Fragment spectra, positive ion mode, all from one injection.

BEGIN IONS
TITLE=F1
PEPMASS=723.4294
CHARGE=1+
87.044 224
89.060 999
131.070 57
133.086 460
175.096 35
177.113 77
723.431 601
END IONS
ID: By mass alone: 133.086 C6H13O3+, 131.070 C6H11O3+, 89.060 C4H9O2+, 87.044 C4H7O2+. Possible markers: 133.086 (polyethylene glycol unit), 89.060 (polyethylene glycol unit). No confident formula. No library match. Retention time: 5.6 min.

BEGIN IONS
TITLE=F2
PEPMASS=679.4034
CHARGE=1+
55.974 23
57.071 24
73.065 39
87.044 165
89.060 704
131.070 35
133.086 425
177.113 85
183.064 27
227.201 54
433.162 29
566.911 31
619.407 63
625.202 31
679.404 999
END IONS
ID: By mass alone: 133.086 C6H13O3+, 89.060 C4H9O2+, 87.044 C4H7O2+, 73.065 C4H9O+. Possible markers: 133.086 (polyethylene glycol unit), 89.060 (polyethylene glycol unit). No confident formula. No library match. Retention time: 5.6 min.

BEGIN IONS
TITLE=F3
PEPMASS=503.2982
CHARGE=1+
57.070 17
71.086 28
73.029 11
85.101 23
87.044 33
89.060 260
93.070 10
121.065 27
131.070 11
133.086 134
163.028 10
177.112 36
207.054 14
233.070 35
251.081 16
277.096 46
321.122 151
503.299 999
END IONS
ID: By mass alone: 133.086 C6H13O3+, 121.065 C8H9O+, 89.060 C4H9O2+, 87.044 C4H7O2+, 85.101 C6H13+, 71.086 C5H11+, 57.070 C4H9+. Possible markers: 133.086 (polyethylene glycol unit), 89.060 (polyethylene glycol unit). No confident formula. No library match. Retention time: 5.6 min.

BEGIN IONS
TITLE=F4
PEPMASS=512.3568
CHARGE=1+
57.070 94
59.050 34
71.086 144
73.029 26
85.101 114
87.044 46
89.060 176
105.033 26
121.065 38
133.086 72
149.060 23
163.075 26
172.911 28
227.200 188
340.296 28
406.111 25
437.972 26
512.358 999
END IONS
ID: By mass alone: 133.086 C6H13O3+, 121.065 C8H9O+, 105.033 C7H5O+, 89.060 C4H9O2+, 87.044 C4H7O2+, 85.101 C6H13+, 73.029 C3H5O2+, 71.086 C5H11+, 59.050 C3H7O+, 57.070 C4H9+. Possible markers: 133.086 (polyethylene glycol unit), 89.060 (polyethylene glycol unit). Tentative formulas, best first: C28H50NO7+ (score 0.31, explains 81%). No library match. Retention time: 5.7 min.

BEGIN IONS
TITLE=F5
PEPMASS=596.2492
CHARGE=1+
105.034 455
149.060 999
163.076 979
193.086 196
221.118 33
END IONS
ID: Ion C32H38NO10+, likely [M+NH4]+ of C32H34O10; structure open. Retention time: 5.7 min.
Assigned peaks: 105.034 = C7H5O+; 149.060 = C9H9O2+; 163.076 = C10H11O2+; 193.086 = C11H13O3+

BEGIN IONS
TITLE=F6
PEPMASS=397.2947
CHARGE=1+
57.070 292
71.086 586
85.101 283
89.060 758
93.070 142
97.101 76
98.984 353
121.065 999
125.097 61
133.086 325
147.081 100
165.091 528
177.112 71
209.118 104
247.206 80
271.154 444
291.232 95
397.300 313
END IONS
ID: [M+H]+ of C23H40O5; a weak lead is nonoxynol 4, CCCCCCCCCc1ccc(OCCOCCOCCOCCO)cc1 or something close to it. Retention time: 5.8 min.
Assigned peaks: 57.070 = C4H9+; 71.086 = C5H11+; 85.101 = C6H13+; 93.070 = C7H9+; 97.101 = C7H13+; 121.065 = C8H9O+; 125.097 = C8H13O+; 147.081 = C10H11O+; 165.091 = C10H13O2+; 209.118 = C12H17O3+; 247.206 = C17H27O+; 271.154 = C14H23O5+; 291.232 = C19H31O2+; 397.300 = precursor
Chance of each structure for C23H40O5 [M+H]+: CCCCCCC(C)(C)c1ccc(OCCOCCOCCOCCO)cc1 (0.17); nonoxynol 4, CCCCCCCCCc1ccc(OCCOCCOCCOCCO)cc1 (0.15); other (0.68)

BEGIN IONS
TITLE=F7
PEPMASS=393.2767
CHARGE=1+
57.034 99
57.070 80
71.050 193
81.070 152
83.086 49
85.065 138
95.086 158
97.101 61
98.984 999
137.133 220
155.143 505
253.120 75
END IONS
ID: By mass alone: 155.143 C10H19O+, 137.133 C10H17+, 97.101 C7H13+, 95.086 C7H11+, 85.065 C5H9O+, 81.070 C6H9+, 71.050 C4H7O+, 57.070 C4H9+, 57.034 C3H5O+. Tentative formulas, best first: C20H42O5P+ (score 0.18, explains 97%). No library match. Retention time: 5.8 min.

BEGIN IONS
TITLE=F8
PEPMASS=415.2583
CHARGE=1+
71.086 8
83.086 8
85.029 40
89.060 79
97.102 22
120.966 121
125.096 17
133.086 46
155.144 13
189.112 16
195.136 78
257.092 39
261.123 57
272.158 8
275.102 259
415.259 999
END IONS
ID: By mass alone: 155.144 C10H19O+, 133.086 C6H13O3+, 125.096 C8H13O+, 97.102 C7H13+, 89.060 C4H9O2+, 85.029 C4H5O2+. Possible markers: 133.086 (polyethylene glycol unit), 89.060 (polyethylene glycol unit). No confident formula. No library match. Retention time: 5.8 min.

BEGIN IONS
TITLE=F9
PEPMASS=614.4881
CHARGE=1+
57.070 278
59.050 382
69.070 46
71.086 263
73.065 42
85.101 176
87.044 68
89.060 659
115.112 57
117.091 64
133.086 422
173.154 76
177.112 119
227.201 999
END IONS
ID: By mass alone: 173.154 C10H21O2+, 133.086 C6H13O3+, 117.091 C6H13O2+, 115.112 C7H15O+, 89.060 C4H9O2+, 87.044 C4H7O2+, 85.101 C6H13+, 71.086 C5H11+, 59.050 C3H7O+, 57.070 C4H9+. Possible markers: 133.086 (polyethylene glycol unit), 89.060 (polyethylene glycol unit). No confident formula. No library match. Retention time: 5.8 min.

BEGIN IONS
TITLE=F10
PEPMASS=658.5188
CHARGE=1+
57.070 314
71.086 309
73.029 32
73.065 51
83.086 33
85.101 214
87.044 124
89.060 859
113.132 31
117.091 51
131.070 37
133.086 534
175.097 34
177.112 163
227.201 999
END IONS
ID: By mass alone: 133.086 C6H13O3+, 117.091 C6H13O2+, 89.060 C4H9O2+, 87.044 C4H7O2+, 85.101 C6H13+, 73.065 C4H9O+, 71.086 C5H11+, 57.070 C4H9+. Possible markers: 133.086 (polyethylene glycol unit), 89.060 (polyethylene glycol unit). No confident formula. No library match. Retention time: 5.8 min.

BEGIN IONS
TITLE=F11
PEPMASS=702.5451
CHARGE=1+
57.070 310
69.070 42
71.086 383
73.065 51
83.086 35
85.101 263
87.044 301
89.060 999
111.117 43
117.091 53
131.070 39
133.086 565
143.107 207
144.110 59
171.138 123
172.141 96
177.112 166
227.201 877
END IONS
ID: By mass alone: 171.138 C10H19O2+, 143.107 C8H15O2+, 133.086 C6H13O3+, 117.091 C6H13O2+, 89.060 C4H9O2+, 87.044 C4H7O2+, 85.101 C6H13+, 73.065 C4H9O+, 71.086 C5H11+, 57.070 C4H9+. Possible markers: 133.086 (polyethylene glycol unit), 89.060 (polyethylene glycol unit). No confident formula. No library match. Retention time: 5.8 min.

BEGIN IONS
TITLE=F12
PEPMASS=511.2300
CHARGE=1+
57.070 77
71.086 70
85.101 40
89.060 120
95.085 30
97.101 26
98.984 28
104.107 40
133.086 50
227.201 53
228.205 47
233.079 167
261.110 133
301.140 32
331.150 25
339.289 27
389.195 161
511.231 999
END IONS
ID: Tentative composition C27H36NaO8+. Retention time: 5.8 min.
Assigned peaks: 57.070 = C4H9+; 71.086 = C5H11+; 85.101 = C6H13+; 95.085 = C7H11+; 97.101 = C7H13+; 227.201 = C14H27O2+; 233.079 = C11H14NaO4+; 261.110 = C13H18NaO4+; 511.231 = precursor

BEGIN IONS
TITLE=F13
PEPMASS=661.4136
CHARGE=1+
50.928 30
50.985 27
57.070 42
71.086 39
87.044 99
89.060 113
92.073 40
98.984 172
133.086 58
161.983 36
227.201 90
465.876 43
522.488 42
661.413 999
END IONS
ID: By mass alone: 133.086 C6H13O3+, 89.060 C4H9O2+, 87.044 C4H7O2+, 71.086 C5H11+, 57.070 C4H9+. Possible markers: 133.086 (polyethylene glycol unit), 89.060 (polyethylene glycol unit). No confident formula. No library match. Retention time: 5.8 min.

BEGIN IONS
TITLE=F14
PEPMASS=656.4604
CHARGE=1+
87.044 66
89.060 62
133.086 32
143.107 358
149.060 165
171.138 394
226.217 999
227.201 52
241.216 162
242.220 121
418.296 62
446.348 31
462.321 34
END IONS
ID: By mass alone: 171.138 C10H19O2+, 143.107 C8H15O2+, 89.060 C4H9O2+, 87.044 C4H7O2+. No confident formula. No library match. Retention time: 5.8 min.

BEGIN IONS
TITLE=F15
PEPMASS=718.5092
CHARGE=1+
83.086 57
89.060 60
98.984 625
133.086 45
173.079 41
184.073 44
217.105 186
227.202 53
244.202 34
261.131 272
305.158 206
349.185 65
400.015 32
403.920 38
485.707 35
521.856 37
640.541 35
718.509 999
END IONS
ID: By mass alone: 133.086 C6H13O3+, 89.060 C4H9O2+, 83.086 C6H11+. No confident formula. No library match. Retention time: 5.9 min.

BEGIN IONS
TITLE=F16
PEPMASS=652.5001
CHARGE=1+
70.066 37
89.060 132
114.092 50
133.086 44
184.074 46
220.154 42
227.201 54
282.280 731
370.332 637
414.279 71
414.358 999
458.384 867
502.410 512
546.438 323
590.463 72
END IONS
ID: Tentative formulas, best first: C34H70NO10+ (score 0.69, explains 86%). If right, neutral C34H66O10, [M+NH4]+. If C34H70NO10+: fragments: 590.463 C32H64NO8+, 546.438 C30H60NO7+, 502.410 C28H56NO6+, 458.384 C26H52NO5+, 414.358 C24H48NO4+, 370.332 C22H44NO3+, 282.280 C18H36NO+, 227.201 C14H27O2+, 220.154 C10H22NO4+. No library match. Retention time: 5.9 min.

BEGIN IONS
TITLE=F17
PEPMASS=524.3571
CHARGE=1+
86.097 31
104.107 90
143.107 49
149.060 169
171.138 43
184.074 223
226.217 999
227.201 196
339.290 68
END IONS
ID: By mass alone: 104.107 C5H14NO+. Tentative formulas, best first: C29H50NO7+ (score 0.36, explains 94%). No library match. Retention time: 5.9 min.

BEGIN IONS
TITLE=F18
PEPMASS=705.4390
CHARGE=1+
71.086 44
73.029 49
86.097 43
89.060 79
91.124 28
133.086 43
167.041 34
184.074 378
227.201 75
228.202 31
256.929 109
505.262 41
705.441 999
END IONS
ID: By mass alone: 133.086 C6H13O3+, 89.060 C4H9O2+, 86.097 C5H12N+, 73.029 C3H5O2+, 71.086 C5H11+. Possible markers: 89.060 (polyethylene glycol unit). No confident formula. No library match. Retention time: 6.0 min.

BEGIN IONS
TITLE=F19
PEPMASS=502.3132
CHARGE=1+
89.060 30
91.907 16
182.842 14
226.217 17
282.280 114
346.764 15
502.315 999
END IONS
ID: By mass alone: 89.060 C4H9O2+. Possible markers: 89.060 (polyethylene glycol unit). Tentative formulas, best first: C22H49NO9P+ (score 0.09, explains 64%). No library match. Retention time: 6.0 min.

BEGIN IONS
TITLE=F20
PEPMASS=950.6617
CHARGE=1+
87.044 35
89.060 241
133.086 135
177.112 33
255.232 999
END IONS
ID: [M+NH4]+ of C46H92O18; probably CCCCCCCCCCCCCC(=O)OCCOCCOCCOCCOCCOCCOCCOCCOCCOCCOCCOCCOCCOCCOCCOCCO or a near isomer. Class: Fatty Acyls. Retention time: 6.0 min.
Assigned peaks: 89.060 = C4H9O2+; 133.086 = C6H13O3+; 255.232 = C16H31O2+
Chance of each structure for C46H92O18 [M+NH4]+: CCCCCCCCCCCCCC(=O)OCCOCCOCCOCCOCCOCCOCCOCCOCCOCCOCCOCCOCCOCCOCCOCCO (0.75); other (0.25)

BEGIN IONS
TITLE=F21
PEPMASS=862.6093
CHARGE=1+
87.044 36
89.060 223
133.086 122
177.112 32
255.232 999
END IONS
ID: [M+NH4]+ of C42H84O16; probably CCCCCCCCCCCCCC(=O)OCCOCCOCCOCCOCCOCCOCCOCCOCCOCCOCCOCCOCCOCCO or a near isomer. Retention time: 6.0 min.
Assigned peaks: 89.060 = C4H9O2+; 133.086 = C6H13O3+; 255.232 = C16H31O2+
Chance of each structure for C42H84O16 [M+NH4]+: CCCCCCCCCCCCCC(=O)OCCOCCOCCOCCOCCOCCOCCOCCOCCOCCOCCOCCOCCOCCO (0.77); other (0.23)

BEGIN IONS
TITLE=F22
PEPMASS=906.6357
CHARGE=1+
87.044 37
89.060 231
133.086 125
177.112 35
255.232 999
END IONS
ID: [M+NH4]+ of C44H88O17; probably CCCCCCCCCCCCCC(=O)OCCOCCOCCOCCOCCOCCOCCOCCOCCOCCOCCOCCOCCOCCOCCO or a near isomer. Class: Fatty Acyls. Retention time: 6.0 min.
Assigned peaks: 89.060 = C4H9O2+; 133.086 = C6H13O3+; 255.232 = C16H31O2+
Chance of each structure for C44H88O17 [M+NH4]+: CCCCCCCCCCCCCC(=O)OCCOCCOCCOCCOCCOCCOCCOCCOCCOCCOCCOCCOCCOCCOCCO (0.77); other (0.23)

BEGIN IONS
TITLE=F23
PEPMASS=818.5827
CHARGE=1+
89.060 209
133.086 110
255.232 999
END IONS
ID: [M+NH4]+ of C40H80O15; probably CCCCCCCCCCCCCC(=O)OCCOCCOCCOCCOCCOCCOCCOCCOCCOCCOCCOCCOCCO or a near isomer. Retention time: 6.0 min.
Assigned peaks: 89.060 = C4H9O2+; 133.086 = C6H13O3+; 255.232 = C16H31O2+
Chance of each structure for C40H80O15 [M+NH4]+: CCCCCCCCCCCCCC(=O)OCCOCCOCCOCCOCCOCCOCCOCCOCCOCCOCCOCCOCCO (0.77); other (0.23)

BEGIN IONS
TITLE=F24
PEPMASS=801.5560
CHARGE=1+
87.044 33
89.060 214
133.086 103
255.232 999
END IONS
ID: [M+H]+ of C40H80O15; probably CCCCCCCCCCCCCC(=O)OCCOCCOCCOCCOCCOCCOCCOCCOCCOCCOCCOCCOCCO or a near isomer. Retention time: 6.1 min.
Assigned peaks: 89.060 = C4H9O2+; 133.086 = C6H13O3+; 255.232 = C16H31O2+
Chance of each structure for C40H80O15 [M+H]+: CCCCCCCCCCCCCC(=O)OCCOCCOCCOCCOCCOCCOCCOCCOCCOCCOCCOCCOCCO (0.75); other (0.25)

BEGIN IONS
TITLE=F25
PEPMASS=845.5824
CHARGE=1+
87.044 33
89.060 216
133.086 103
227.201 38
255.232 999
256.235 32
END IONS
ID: [M+H]+ of C42H84O16; a weak lead is CCCCCCCCCCCCCC(=O)OCCOCCOCCOCCOCCOCCOCCOCCOCCOCCOCCOCCOCCOCCO or something close to it. Retention time: 6.1 min.
Assigned peaks: 89.060 = C4H9O2+; 133.086 = C6H13O3+; 255.232 = C16H31O2+
Chance of each structure for C42H84O16 [M+H]+: CCCCCCCCCCCCCC(=O)OCCOCCOCCOCCOCCOCCOCCOCCOCCOCCOCCOCCOCCOCCO (0.61); other (0.39)

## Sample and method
Organism: Homo sapiens
Mass spectrometer: Q Exactive
Run details: clinical group: Staphylococcus aureus device infection; material: saliva swab; method: C18 reverse phase, positive ESI, Q Exactive; treatment: bacteriophage therapy with antibiotics; time: day 18; extract: methanol-water (4:1)
Dataset: Bacteriophage
